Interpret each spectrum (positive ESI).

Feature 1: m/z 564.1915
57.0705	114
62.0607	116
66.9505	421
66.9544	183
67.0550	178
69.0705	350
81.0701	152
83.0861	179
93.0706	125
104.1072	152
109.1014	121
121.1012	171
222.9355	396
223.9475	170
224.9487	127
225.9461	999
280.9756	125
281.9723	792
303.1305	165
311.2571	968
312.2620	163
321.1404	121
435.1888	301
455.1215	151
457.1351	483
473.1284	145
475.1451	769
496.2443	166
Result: Neutral losses: C3H9NO2 to 473.1284. Fragments with one fitting formula: 121.1012 C9H13+, 109.1014 C8H13+, 104.1072 C5H14NO+, 93.0706 C7H9+, 83.0861 C6H11+, 81.0701 C6H9+, 69.0705 C5H9+, 67.0550 C5H7+, 62.0607 C2H8NO+, 57.0705 C4H9+. Possible markers: 104.1072 (choline). Retention time: 19.4 min.

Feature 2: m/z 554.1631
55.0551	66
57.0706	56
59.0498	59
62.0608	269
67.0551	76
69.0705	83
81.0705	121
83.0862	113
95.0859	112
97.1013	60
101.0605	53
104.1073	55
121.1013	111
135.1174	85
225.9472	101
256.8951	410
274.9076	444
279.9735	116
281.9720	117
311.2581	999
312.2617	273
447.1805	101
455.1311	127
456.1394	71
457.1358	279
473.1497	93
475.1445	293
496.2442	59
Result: Fragments with one fitting formula: 135.1174 C10H15+, 121.1013 C9H13+, 104.1073 C5H14NO+, 101.0605 C5H9O2+, 97.1013 C7H13+, 95.0859 C7H11+, 83.0862 C6H11+, 81.0705 C6H9+, 69.0705 C5H9+, 67.0551 C5H7+, 62.0608 C2H8NO+, 59.0498 C3H7O+, 57.0706 C4H9+. Retention time: 19.3 min.

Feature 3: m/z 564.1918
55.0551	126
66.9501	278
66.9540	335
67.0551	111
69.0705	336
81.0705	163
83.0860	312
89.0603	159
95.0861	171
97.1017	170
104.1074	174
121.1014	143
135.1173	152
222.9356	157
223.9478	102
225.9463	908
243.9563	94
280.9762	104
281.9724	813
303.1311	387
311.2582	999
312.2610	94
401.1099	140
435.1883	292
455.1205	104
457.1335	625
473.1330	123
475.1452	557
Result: Fragments with one fitting formula: 135.1173 C10H15+, 121.1014 C9H13+, 104.1074 C5H14NO+, 97.1017 C7H13+, 95.0861 C7H11+, 89.0603 C4H9O2+, 83.0860 C6H11+, 81.0705 C6H9+, 69.0705 C5H9+, 67.0551 C5H7+. Possible markers: 104.1074 (choline), 89.0603 (polyethylene glycol unit). Retention time: 19.3 min.

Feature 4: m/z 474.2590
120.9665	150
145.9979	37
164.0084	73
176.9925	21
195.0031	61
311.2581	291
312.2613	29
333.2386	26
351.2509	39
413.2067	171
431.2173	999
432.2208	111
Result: Tentatively the lipid LPE 16:1 (C21H42NO7P, [M+Na]+). (p = 0.52). Retention time: 19.3 min.
Assigned peaks: 431.2173 = C19H37NaO7P+ (C2H5N lost) | 413.2067 = C19H35NaO6P+ (C2H7NO lost) | 311.2581 = C19H35O3+ | 195.0031 = C3H9NaO6P+ | 164.0084 = C2H8NNaO4P+

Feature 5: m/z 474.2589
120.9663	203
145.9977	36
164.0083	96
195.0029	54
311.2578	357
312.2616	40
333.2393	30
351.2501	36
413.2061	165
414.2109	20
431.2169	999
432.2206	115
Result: Tentatively the lipid LPE 16:1 (C21H42NO7P, [M+Na]+). (p = 0.52). Retention time: 19.2 min.
Assigned peaks: 431.2169 = C19H37NaO7P+ (C2H5N lost) | 311.2578 = C17H36NaO3+ | 195.0029 = C3H9NaO6P+ | 164.0083 = C2H8NNaO4P+

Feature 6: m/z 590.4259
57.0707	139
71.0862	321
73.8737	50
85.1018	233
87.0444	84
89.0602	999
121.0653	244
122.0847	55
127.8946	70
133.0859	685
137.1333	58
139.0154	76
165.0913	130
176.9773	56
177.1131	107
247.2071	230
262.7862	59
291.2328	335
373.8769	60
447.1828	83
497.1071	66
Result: [M+NH4]+ of C31H56O9; a weak lead is CCCCCCCCCc1ccc(OCCOCCOCCOCCOCCOCCOCCOCCO)cc1 or something close to it. Class: Phenol ethers. (p = 0.53). Retention time: 19.4 min.
Ranked candidates for C31H56O9 [M+NH4]+: CCCCCCCCCc1ccc(OCCOCCOCCOCCOCCOCCOCCOCCO)cc1 (42%) | CCCCCCC(C)(C)c1ccc(OCCOCCOCCOCCOCCOCCOCCOCCO)cc1 (7%) | CCC(C)CCC(CC)c1ccc(OCCOCCOCCOCCOCCOCCOCCOCCO)cc1 (3%) | not listed (48%)
Assigned peaks: 291.2328 = C19H31O2+ | 247.2071 = C17H27O+ | 165.0913 = C10H13O2+ | 137.1333 = C10H17+ | 121.0653 = C8H9O+ | 87.0444 = C4H7O2+ | 85.1018 = C6H13+ | 71.0862 = C5H11+ | 57.0707 = C4H9+

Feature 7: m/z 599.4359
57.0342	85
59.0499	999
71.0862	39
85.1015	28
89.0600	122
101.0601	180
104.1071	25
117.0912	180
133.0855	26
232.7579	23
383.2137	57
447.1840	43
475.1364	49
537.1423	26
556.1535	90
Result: [M+H]+ of C30H62O11; a weak lead is CC(O)COC(C)COC(C)COC(C)COC(C)COCC(C)OCC(C)OCC(C)OCC(C)OCC(C)O or something close to it. (p = 0.52). Retention time: 19.4 min.
Ranked candidates for C30H62O11 [M+H]+: PPG (10), CC(O)COC(C)COC(C)COC(C)COC(C)COC(C)COC(C)COC(C)COC(C)COC(C)CO (30%) | CC(O)COC(C)COC(C)COC(C)COC(C)COCC(C)OCC(C)OCC(C)OCC(C)OCC(C)O (13%) | not listed (57%)
Assigned peaks: 117.0912 = C6H13O2+ | 101.0601 = C5H9O2+ | 89.0600 = C4H9O2+ | 59.0499 = C3H7O+ | 57.0342 = C3H5O+

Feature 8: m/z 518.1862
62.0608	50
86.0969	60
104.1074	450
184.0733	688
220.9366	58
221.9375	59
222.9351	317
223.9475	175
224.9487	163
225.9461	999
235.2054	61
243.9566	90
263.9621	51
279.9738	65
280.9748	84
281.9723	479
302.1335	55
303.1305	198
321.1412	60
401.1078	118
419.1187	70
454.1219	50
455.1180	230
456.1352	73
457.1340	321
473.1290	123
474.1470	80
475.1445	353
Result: Neutral losses: C2H7N to 473.1290. Fragments with one fitting formula: 104.1074 C5H14NO+, 86.0969 C5H12N+. Possible markers: 104.1074 (choline). Retention time: 19.4 min.

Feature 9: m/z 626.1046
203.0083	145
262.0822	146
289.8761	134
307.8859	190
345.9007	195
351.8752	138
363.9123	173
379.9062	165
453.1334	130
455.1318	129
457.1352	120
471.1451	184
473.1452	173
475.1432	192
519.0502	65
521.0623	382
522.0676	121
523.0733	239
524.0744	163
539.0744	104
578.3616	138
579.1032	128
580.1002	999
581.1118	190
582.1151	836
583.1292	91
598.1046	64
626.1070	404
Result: Neutral losses: CO2 to 582.1151, CH2O2 to 580.1002. Retention time: 19.4 min.

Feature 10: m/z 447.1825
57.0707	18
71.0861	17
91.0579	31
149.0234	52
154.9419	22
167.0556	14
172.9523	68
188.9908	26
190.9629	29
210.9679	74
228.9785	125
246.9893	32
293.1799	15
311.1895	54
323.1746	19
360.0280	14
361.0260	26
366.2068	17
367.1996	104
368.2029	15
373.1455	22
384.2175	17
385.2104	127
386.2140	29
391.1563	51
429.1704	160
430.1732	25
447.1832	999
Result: Fragments with one fitting formula: 71.0861 C5H11+, 57.0707 C4H9+. Retention time: 19.4 min.

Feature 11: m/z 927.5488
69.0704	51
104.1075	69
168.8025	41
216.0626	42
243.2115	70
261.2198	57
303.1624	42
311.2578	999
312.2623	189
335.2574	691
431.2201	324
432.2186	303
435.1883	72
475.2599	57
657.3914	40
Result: Fragments with one fitting formula: 104.1075 C5H14NO+, 69.0704 C5H9+. Retention time: 19.4 min.

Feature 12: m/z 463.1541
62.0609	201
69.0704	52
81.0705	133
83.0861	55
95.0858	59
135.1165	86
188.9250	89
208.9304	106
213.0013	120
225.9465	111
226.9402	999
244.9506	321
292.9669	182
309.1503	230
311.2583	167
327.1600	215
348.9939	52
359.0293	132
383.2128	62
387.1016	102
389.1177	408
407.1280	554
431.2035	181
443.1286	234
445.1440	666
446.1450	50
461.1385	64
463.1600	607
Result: Neutral losses: H2O to 445.1440. Fragments with one fitting formula: 95.0858 C7H11+, 83.0861 C6H11+, 81.0705 C6H9+, 69.0704 C5H9+. Retention time: 19.3 min.

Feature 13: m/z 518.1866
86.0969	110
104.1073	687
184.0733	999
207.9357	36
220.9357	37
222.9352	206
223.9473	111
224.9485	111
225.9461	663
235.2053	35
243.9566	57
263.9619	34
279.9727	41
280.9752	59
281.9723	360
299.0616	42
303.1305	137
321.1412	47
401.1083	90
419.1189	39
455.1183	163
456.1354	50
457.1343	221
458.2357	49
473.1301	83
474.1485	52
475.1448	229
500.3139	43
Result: Fragments with one fitting formula: 104.1073 C5H14NO+, 86.0969 C5H12N+. Possible markers: 104.1073 (choline). Retention time: 19.2 min.

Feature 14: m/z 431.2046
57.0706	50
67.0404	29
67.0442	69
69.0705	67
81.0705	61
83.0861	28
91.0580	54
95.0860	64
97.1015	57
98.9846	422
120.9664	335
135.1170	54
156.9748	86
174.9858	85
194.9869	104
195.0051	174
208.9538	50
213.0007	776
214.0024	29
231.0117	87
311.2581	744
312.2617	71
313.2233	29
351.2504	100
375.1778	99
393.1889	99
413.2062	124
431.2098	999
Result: Fragments with one fitting formula: 135.1170 C10H15+, 97.1015 C7H13+, 95.0860 C7H11+, 81.0705 C6H9+, 69.0705 C5H9+, 57.0706 C4H9+. Retention time: 19.3 min.

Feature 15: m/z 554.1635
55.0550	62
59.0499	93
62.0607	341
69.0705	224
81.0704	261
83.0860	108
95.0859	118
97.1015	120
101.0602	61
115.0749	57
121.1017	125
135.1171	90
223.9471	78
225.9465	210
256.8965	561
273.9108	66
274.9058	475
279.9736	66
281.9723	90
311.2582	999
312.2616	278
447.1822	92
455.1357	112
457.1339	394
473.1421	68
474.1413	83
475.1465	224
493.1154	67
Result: Fragments with one fitting formula: 135.1171 C10H15+, 121.1017 C9H13+, 101.0602 C5H9O2+, 97.1015 C7H13+, 95.0859 C7H11+, 83.0860 C6H11+, 81.0704 C6H9+, 69.0705 C5H9+, 62.0607 C2H8NO+, 59.0499 C3H7O+, 55.0550 C4H7+. Retention time: 19.4 min.

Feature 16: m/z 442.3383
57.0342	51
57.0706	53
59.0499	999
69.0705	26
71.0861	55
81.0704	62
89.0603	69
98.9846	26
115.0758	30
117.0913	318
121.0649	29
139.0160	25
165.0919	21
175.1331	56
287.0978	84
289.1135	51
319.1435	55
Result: Likely PPG (7), CC(O)COC(C)COC(C)COC(C)COC(C)COC(C)COC(C)CO or a close isomer (C21H44O8, [M+NH4]+). Class: Organooxygen compounds. (p = 0.90). Retention time: 19.3 min.
Ranked candidates for C21H44O8 [M+NH4]+: PPG (7), CC(O)COC(C)COC(C)COC(C)COC(C)COC(C)COC(C)CO (33%) | CC(O)COCC(C)OCC(C)OCC(C)OCC(C)OCC(C)OCC(C)O (6%) | not listed (61%)
Assigned peaks: 175.1331 = C9H19O3+ | 117.0913 = C6H13O2+ | 89.0603 = C4H9O2+ | 81.0704 = C6H9+ | 71.0861 = C5H11+ | 59.0499 = C3H7O+ | 57.0706 = C4H9+ | 57.0342 = C3H5O+

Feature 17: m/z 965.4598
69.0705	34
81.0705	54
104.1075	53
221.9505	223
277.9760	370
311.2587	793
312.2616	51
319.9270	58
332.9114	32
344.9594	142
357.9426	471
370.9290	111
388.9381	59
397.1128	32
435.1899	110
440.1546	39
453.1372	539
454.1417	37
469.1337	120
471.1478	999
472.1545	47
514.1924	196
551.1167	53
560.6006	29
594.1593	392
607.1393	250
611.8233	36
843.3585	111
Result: Fragments with one fitting formula: 104.1075 C5H14NO+, 81.0705 C6H9+. Retention time: 19.3 min.

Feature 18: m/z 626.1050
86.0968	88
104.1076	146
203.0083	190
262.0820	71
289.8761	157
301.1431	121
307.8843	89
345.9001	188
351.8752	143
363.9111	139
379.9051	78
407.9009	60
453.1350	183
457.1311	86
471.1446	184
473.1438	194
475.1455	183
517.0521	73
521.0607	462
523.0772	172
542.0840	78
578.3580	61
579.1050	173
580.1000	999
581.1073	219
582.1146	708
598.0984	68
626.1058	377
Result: Neutral losses: CH2O2 to 580.1000. Fragments with one fitting formula: 104.1076 C5H14NO+, 86.0968 C5H12N+. Retention time: 19.2 min.

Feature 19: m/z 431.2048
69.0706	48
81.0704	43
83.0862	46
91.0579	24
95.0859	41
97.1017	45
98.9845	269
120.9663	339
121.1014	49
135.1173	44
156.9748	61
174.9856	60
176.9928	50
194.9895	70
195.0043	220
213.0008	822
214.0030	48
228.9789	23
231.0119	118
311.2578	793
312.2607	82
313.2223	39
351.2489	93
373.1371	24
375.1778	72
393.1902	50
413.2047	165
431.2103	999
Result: Neutral losses: SO3 to 351.2489. Fragments with one fitting formula: 135.1173 C10H15+, 121.1014 C9H13+, 97.1017 C7H13+, 83.0862 C6H11+, 81.0704 C6H9+, 69.0706 C5H9+. Retention time: 19.5 min.

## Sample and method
Organism or sample type: Bathymodiolus puteoserpentis
Acquired on: Q Exactive
Preparation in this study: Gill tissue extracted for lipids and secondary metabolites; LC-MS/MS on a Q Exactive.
Material: gill tissue
Data set: Bathymodiolus comp
MassIVE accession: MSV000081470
